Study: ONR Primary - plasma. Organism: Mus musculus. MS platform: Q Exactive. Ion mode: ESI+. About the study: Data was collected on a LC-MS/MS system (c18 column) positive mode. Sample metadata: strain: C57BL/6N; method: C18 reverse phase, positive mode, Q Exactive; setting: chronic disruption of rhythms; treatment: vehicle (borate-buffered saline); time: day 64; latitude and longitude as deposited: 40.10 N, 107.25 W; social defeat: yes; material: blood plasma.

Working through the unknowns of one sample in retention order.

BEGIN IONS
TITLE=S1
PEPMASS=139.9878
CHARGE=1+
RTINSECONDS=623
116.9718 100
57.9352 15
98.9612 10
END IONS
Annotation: Likely inorganic or metal-containing ion. Confidence 0.80.

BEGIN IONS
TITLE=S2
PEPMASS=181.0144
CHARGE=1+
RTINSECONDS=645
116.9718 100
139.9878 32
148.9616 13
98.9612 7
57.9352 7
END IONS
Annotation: Likely inorganic or metal-containing ion. Confidence 0.80.

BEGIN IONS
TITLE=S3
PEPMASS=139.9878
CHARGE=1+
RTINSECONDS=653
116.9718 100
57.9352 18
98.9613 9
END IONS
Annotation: Likely inorganic or metal-containing ion. Confidence 0.80.

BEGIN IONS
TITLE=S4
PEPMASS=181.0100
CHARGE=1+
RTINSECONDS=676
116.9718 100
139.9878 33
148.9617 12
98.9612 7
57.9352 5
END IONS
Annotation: Likely inorganic or metal-containing ion. Confidence 0.80.

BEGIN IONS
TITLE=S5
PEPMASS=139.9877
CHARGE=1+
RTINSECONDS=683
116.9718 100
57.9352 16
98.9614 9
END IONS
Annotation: Likely inorganic or metal-containing ion. Confidence 0.80.

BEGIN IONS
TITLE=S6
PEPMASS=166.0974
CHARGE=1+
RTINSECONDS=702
166.0974 100 C8H12N3O+ (precursor)
125.0820 75
84.0444 51 C4H6NO+ loss of C4H6N2
124.0866 38 C6H10N3+ loss of C2H2O
115.9642 21
125.0708 19 C6H9N2O+ loss of C2H3N
148.0872 18 C8H10N3+ loss of H2O
149.0707 9 C8H9N2O+ loss of NH3
83.0604 7 C4H7N2+ loss of C4H5NO
116.9719 6
END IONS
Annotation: The ion is C8H12N3O+. Confidence 1.00.

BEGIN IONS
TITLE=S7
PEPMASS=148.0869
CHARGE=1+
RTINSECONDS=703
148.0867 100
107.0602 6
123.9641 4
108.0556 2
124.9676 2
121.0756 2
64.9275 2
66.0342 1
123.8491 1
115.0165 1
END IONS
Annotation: The ion is C8H10N3+.

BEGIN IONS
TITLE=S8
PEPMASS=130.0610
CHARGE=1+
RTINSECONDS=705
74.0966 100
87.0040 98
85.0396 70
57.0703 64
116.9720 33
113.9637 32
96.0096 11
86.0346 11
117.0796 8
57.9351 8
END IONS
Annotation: Tentative composition C4H8N3O2+. This scan alone may not settle the call.
